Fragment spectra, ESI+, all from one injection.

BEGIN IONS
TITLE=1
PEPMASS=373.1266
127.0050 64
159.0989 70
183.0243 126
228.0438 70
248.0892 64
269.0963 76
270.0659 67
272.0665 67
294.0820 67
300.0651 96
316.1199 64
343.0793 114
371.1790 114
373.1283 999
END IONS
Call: Best ion formula, uncertain: C20H21O7+. This scan alone may not settle the call. RT = 5.0 min

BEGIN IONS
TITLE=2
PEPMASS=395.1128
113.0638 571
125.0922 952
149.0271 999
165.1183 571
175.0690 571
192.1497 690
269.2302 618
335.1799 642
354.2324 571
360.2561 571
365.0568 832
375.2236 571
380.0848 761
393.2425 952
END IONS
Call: Best ion formula, uncertain: C20H20NaO7+. This scan alone may not settle the call. RT = 4.9 min

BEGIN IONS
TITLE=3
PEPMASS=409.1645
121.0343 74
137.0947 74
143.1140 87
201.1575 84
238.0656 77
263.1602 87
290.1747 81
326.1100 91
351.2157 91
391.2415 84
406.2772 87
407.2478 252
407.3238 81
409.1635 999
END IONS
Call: Best ion formula, uncertain: C22H26NaO6+. This ion alone may not settle the call. RT = 4.7 min

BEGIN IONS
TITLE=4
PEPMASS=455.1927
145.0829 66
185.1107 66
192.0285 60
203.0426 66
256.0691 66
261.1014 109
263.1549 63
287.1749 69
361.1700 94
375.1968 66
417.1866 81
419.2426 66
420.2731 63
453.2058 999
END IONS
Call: Best ion formula, uncertain: C20H32NaO10+. This ion alone may not settle the call. Some main peaks are unassigned, so the spectrum may be mixed. RT = 4.1 min

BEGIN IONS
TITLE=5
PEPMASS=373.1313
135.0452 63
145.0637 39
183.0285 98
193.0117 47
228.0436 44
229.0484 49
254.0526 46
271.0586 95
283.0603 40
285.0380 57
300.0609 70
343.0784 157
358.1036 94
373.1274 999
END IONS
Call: [M+H]+ of C20H20O7; probably Tangeritin, COc1ccc(-c2cc(=O)c3c(OC)c(OC)c(OC)c(OC)c3o2)cc1 or a near isomer. (p = 0.89). RT = 4.9 min.
Peaks:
  135.0452: C8H7O2+
  145.0637: C10H9O+
  183.0285: C8H7O5+
  193.0117: C9H5O5+
  229.0484: C13H9O4+
  271.0586: C15H11O5+
  283.0603: C16H11O5+ loss of C4H10O2
  285.0380: C15H9O6+ loss of C5H12O
  343.0784: C18H15O7+ loss of C2H6
  373.1274: C20H21O7+ (precursor)
Ranked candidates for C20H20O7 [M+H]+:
  Tangeritin, COc1ccc(-c2cc(=O)c3c(OC)c(OC)c(OC)c(OC)c3o2)cc1: 0.25
  5,6,7,8-tetramethoxy-2-(3-methoxyphenyl)chromen-4-one, COc1cccc(-c2cc(=O)c3c(OC)c(OC)c(OC)c(OC)c3o2)c1: 0.08
  not listed: 0.67

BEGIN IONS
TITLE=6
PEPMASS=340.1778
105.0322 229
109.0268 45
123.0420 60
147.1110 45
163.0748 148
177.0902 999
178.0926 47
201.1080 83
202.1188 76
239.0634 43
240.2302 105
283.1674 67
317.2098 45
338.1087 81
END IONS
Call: C17H26NO6+; most likely C17H22O6 as [M+NH4]+. No structure assigned. (p = 0.85). RT = 4.8 min.
Peaks:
  105.0322: C7H5O+
  109.0268: C6H5O2+
  123.0420: C7H7O2+
  163.0748: C10H11O2+
  177.0902: C11H13O2+

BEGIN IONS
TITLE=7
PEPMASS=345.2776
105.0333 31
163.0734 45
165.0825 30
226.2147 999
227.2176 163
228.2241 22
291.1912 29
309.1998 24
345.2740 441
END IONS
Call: [M+H]+ of C18H36N2O4; a weak lead is CCCCCCCCCCCC(=O)NCCN(CCO)CC(=O)O or something close to it. Likely class: Carboxylic acids and derivatives. (p = 0.67). RT = 4.5 min.
Peaks:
  163.0734: C10H11O2+
  226.2147: C14H28NO+
  345.2740: C18H37N2O4+ (precursor)
Ranked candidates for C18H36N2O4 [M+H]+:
  CCCCCCCCCCCC(=O)NCCN(CCO)CC(=O)O: 0.67
  not listed: 0.33

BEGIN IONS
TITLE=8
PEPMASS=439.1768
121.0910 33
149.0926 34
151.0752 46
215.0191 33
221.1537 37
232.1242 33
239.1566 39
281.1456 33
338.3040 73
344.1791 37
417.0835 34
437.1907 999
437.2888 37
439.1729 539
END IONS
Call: Best ion formula, uncertain: C23H28NaO7+. This ion alone may not settle the call. Some main peaks are unassigned, so the spectrum may be mixed. RT = 5.2 min

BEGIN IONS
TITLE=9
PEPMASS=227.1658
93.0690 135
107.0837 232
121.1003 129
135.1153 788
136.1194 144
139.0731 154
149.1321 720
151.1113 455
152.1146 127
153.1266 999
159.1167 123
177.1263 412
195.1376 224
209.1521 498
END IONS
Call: [M+H]+ of C13H22O3; a weak lead is Methyl dihydrojasmonate, CCCCCC1C(=O)CCC1CC(=O)OC or something close to it. (p = 0.64). RT = 5.1 min.
Peaks:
  93.0690: C7H9+
  107.0837: C8H11+
  121.1003: C9H13+
  135.1153: C10H15+ loss of C3H8O3
  139.0731: C8H11O2+ loss of C5H12O
  149.1321: C11H17+ loss of C2H6O3
  151.1113: C10H15O+ loss of C3H8O2
  153.1266: C10H17O+ loss of C3H6O2
  159.1167: C12H15+ loss of CH8O3
  177.1263: C12H17O+ loss of CH6O2
  195.1376: C12H19O2+ loss of CH4O
  209.1521: C13H21O2+ loss of H2O
Ranked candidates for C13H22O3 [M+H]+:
  Methyl dihydrojasmonate, CCCCCC1C(=O)CCC1CC(=O)OC: 0.12
  not listed: 0.88

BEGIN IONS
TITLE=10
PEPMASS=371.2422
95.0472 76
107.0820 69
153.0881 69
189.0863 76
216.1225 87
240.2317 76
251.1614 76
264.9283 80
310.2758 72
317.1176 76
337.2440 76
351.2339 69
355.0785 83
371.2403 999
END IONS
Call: Best ion formula, uncertain: C18H36NaO6+. This ion alone may not settle the call. RT = 4.6 min

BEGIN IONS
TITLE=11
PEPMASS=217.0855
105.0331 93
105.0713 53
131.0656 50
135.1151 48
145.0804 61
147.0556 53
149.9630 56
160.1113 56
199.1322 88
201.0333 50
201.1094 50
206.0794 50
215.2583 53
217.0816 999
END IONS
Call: Ion formula C11H14NaO3+; adduct and structure open. This ion alone may not settle the call. RT = 3.9 min

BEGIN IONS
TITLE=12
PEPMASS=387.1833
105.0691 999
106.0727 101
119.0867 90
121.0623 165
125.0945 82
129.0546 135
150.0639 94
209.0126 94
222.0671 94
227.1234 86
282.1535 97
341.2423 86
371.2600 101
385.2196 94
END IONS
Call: Best ion formula, uncertain: C22H27O6+. (p = 0.65). RT = 4.7 min.
Peaks:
  105.0691: C8H9+
  119.0867: C9H11+
  121.0623: C8H9O+
  125.0945: C8H13O+
  129.0546: C6H9O3+
Ranked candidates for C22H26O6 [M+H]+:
  Cc1ccc(C2OC3COC(c4ccc(C)cc4)OC3C(C(O)CO)O2)cc1: 0.38
  Cc1cccc(C2OC3COC(c4cccc(C)c4)OC3C(C(O)CO)O2)c1: 0.10
  Cc1ccc(C2OC3COC(c4ccccc4C)OC3C(C(O)CO)O2)cc1: 0.06
  not listed: 0.46

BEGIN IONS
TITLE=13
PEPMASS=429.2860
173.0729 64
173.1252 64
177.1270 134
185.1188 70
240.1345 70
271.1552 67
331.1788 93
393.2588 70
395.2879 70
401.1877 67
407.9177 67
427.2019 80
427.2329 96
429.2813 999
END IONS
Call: Best ion formula, uncertain: C21H42NaO7+. This ion alone may not settle the call. RT = 5.0 min

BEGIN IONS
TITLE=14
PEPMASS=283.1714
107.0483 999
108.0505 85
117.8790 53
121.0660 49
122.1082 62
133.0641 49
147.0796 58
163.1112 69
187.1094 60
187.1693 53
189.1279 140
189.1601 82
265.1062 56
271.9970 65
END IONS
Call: Best ion formula, uncertain: C19H23O2+. (p = 0.62). RT = 4.3 min.
Peaks:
  107.0483: C7H7O+
  121.0660: C8H9O+
  133.0641: C9H9O+
  147.0796: C10H11O+
  163.1112: C11H15O+
  187.1094: C13H15O+ loss of C6H8O
  189.1279: C13H17O+ loss of C6H6O

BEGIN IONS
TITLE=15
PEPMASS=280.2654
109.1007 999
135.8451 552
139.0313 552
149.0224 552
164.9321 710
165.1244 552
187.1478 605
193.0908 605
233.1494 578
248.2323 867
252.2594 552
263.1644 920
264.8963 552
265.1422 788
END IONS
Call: Best ion formula, uncertain: C18H34NO+. This scan alone may not settle the call. RT = 4.7 min

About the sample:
Organism or sample type: Homo sapiens
Instrument: maXis
Preparation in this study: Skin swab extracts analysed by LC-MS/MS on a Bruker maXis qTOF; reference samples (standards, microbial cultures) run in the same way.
Material: skin swab
Project: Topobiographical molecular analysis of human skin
